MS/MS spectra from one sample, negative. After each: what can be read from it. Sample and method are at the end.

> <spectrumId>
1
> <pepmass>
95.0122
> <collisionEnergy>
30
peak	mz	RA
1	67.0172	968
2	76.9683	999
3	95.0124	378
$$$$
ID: Ion C5H3O2-, likely [M-H]- of C5H4O2; structure open. Observed at 7.6 min.

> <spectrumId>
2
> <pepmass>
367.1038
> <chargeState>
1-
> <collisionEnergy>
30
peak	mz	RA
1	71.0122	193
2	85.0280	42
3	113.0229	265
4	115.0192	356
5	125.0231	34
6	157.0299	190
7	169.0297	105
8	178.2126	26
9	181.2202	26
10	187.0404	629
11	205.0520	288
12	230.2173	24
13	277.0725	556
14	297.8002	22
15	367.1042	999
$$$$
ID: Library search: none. Ranked ion formulas (unconfirmed): C14H23O9S- 0.65; C16H20N2O6P- 0.28. If right, neutral C14H24O9S, [M-H]-. Under C14H23O9S-: fragments: 277.0725 C11H17O6S-, 205.0520 C8H13O4S-, 187.0404 C8H11O3S-, 157.0299 C7H9O2S-, 125.0231 C6H5O3-, 113.0229 C5H5O3-, 85.0280 C4H5O2-, 71.0122 C3H3O2-. Precursor loses C6H10O5 to 205.0520, C6H12O6 to 187.0404. Observed at 7.6 min.

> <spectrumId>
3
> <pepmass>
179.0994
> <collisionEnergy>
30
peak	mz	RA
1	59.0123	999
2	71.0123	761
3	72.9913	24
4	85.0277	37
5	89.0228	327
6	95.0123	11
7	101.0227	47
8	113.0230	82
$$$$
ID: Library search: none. No confident formula. The spectrum may be mixed. Observed at 7.6 min.

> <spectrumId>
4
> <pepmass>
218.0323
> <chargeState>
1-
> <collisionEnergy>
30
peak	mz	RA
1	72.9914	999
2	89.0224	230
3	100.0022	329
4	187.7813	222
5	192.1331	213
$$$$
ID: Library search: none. Ranked ion formulas (unconfirmed): C6H9N3O4P- 0.76. If right, neutral C6H10N3O4P, [M-H]-. Fragments with one fitting formula: 100.0022 C3H2NO3-, 89.0224 C3H5O3-, 72.9914 C2HO3-. Observed at 7.6 min.

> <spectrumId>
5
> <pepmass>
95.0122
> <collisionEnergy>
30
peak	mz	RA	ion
1	53.0019	263	C3HO- loss of C2H2O
2	67.0174	999	C4H3O- loss of CO
3	76.9685	795
4	95.0125	286	precursor
$$$$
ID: Ion C5H3O2-, likely [M-H]- of C5H4O2; structure open. Confidence 0.87. Observed at 7.7 min.
Structure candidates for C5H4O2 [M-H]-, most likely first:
- 5-hydroxypent-2-en-4-ynal, O=CC=CC#CO, p=0.12
- Furfural, O=Cc1ccco1, p=0.09
- 3-methylidenecyclopropene-1-carboxylic acid, C=C1C=C1C(=O)O, p=0.04
- 3-hydroxy-4-methylidenecyclobut-2-en-1-one, C=C1C(=O)C=C1O, p=0.04
- other, p=0.71

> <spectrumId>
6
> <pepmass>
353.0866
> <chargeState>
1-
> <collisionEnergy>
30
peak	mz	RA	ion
1	135.0435	25
2	173.0444	63	C7H9O5- (piece *C1CC(O)(C(=O)O)CC(O)C1O)
3	179.0335	88	C9H7O4- caffeate
4	191.0546	999	C7H11O6- quinate
5	353.0892	16
$$$$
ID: Likely Chlorogenic Acid, O=C(C=Cc1ccc(O)c(O)c1)OC1CC(O)(C(=O)O)CC(O)C1O (C16H18O9, [M-H]-). Confidence 0.89. Observed at 7.7 min.
Structure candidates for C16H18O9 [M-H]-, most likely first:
- Chlorogenic Acid, O=C(C=Cc1ccc(O)c(O)c1)OC1CC(O)(C(=O)O)CC(O)C1O, p=0.89
- other, p=0.11

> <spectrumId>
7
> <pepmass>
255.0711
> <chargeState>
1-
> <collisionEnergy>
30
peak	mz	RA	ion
1	59.0121	79	C2H3O2-
2	60.0685	47
3	71.0122	84	C3H3O2-
4	75.0072	999	C2H3O3-
5	112.9880	51	C4HO4-
$$$$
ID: Tentative composition C8H15O9-. Confidence 0.81. Observed at 7.7 min.
Structure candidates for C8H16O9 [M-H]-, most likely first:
- O=C(CO)OC(O)C(O)C(O)C(O)C(O)CO, p=0.19
- 2,3,4,5,6,7,8-heptahydroxyoctanoic acid, O=C(O)C(O)C(O)C(O)C(O)C(O)C(O)CO, p=0.08
- 2-[(2R,3S,4R,5R)-1,2,3,4,5,6-hexahydroxyhexoxy]acetic acid, O=C(O)COC(O)C(O)C(O)C(O)C(O)CO, p=0.07
- other, p=0.66

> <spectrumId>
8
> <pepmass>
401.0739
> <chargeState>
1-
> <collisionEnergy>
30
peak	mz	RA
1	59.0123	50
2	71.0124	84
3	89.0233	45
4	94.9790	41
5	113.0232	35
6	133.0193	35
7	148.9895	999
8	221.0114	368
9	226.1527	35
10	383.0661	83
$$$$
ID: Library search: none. Ranked ion formulas (unconfirmed): C19H14FN2O7- 0.32. Precursor loses C6H12O6 to 221.0114. Fragments with one fitting formula: 71.0124 C3H3O2-, 59.0123 C2H3O2-. Observed at 7.7 min.

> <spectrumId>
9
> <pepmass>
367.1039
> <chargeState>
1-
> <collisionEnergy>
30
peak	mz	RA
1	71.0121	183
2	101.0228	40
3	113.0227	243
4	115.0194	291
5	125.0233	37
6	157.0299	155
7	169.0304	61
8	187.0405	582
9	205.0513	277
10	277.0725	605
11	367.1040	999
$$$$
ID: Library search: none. Ranked ion formulas (unconfirmed): C14H23O9S- 0.65. If right, neutral C14H24O9S, [M-H]-. Under C14H23O9S-: peaks explained: 277.0725 C11H17O6S-, 205.0513 C8H13O4S-, 187.0405 C8H11O3S-, 169.0304 C8H9O2S-, 157.0299 C7H9O2S-, 125.0233 C6H5O3-, 113.0227 C5H5O3-, 101.0228 C4H5O3-, 71.0121 C3H3O2-. Precursor loses C6H10O5 to 205.0513, C6H12O6 to 187.0405. Observed at 7.7 min.

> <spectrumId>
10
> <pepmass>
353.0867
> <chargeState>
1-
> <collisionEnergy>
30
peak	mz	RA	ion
1	57.0017	10
2	79.0015	14
3	135.0438	24
4	138.0022	12
5	161.0234	12
6	173.0442	60	C7H9O5- (piece *C1CC(O)(C(=O)O)CC(O)C1O)
7	179.0334	95	C9H7O4- caffeate
8	191.0547	999	C7H11O6- quinate
9	195.1662	12
10	353.0882	15	precursor
$$$$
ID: Likely Chlorogenic Acid, O=C(C=Cc1ccc(O)c(O)c1)OC1CC(O)(C(=O)O)CC(O)C1O (C16H18O9, [M-H]-). Confidence 0.89. Observed at 7.7 min.
Structure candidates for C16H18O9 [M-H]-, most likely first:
- Chlorogenic Acid, O=C(C=Cc1ccc(O)c(O)c1)OC1CC(O)(C(=O)O)CC(O)C1O, p=0.89
- other, p=0.11

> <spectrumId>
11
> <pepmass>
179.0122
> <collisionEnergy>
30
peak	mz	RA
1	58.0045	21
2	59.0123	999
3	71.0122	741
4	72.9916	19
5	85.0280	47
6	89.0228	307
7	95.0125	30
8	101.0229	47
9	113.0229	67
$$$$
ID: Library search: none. No confident formula. Fragments with one fitting formula: 89.0228 C3H5O3-, 71.0122 C3H3O2-, 59.0123 C2H3O2-. The spectrum may be mixed. Observed at 7.7 min.

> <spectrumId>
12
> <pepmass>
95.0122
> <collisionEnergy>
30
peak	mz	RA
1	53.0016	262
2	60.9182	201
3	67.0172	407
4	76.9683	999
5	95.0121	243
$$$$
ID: Ion C5H3O2-, likely [M-H]- of C5H4O2; structure open. Observed at 7.8 min.

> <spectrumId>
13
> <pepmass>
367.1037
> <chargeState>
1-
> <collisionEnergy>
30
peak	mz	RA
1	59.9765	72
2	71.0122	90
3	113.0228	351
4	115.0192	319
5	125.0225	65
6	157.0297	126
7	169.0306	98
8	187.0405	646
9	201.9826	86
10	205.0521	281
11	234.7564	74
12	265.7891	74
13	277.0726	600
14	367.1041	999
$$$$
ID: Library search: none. Ranked ion formulas (unconfirmed): C16H20N2O6P- 0.45. Precursor loses C6H10O5 to 205.0521, C6H12O6 to 187.0405. Fragments with one fitting formula: 71.0122 C3H3O2-. Observed at 7.8 min.

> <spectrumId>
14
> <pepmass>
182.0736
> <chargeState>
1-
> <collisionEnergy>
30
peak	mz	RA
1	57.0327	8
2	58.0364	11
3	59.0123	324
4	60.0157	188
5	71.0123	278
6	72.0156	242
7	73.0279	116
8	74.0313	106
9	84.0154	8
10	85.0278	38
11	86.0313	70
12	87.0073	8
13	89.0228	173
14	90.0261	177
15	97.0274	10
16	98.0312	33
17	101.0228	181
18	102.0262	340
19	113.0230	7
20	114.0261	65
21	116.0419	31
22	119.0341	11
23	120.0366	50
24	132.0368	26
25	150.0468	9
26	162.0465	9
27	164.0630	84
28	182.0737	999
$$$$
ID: Ion formula C6H13O6-; adduct and structure open. The selected precursor is its M+1 isotope peak. Observed at 7.8 min.

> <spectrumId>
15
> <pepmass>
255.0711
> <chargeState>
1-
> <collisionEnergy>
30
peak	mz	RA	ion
1	59.0122	129	C2H3O2-
2	75.0072	999	C2H3O3-
3	187.1086	194
4	207.8468	134
$$$$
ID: Tentative composition C8H15O9-. A better scan would help confirm this. Confidence 0.79. Observed at 7.8 min.
Structure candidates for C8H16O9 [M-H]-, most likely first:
- O=C(CO)OC(O)C(O)C(O)C(O)C(O)CO, p=0.14
- 2,3,4,5,6,7,8-heptahydroxyoctanoic acid, O=C(O)C(O)C(O)C(O)C(O)C(O)C(O)CO, p=0.06
- 2-[(2R,3S,4R,5R)-1,2,3,4,5,6-hexahydroxyhexoxy]acetic acid, O=C(O)COC(O)C(O)C(O)C(O)C(O)CO, p=0.05
- other, p=0.75

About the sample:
Organism or sample type: Homo sapiens
Acquired on: Thermo Q Exactive Plus Orbitrap
Study design: Jejunal lumen fluid was sampled from one human subject at about 30 minute intervals over 8 hours. Metabolite profiles across time give insight into gastrointestinal function, with diet and acetaminophen intake recorded.
Material: jejunum lumen supernatant
Time: time point 5
Method: HILIC, negative mode
Sample: factor: Time point 5
Data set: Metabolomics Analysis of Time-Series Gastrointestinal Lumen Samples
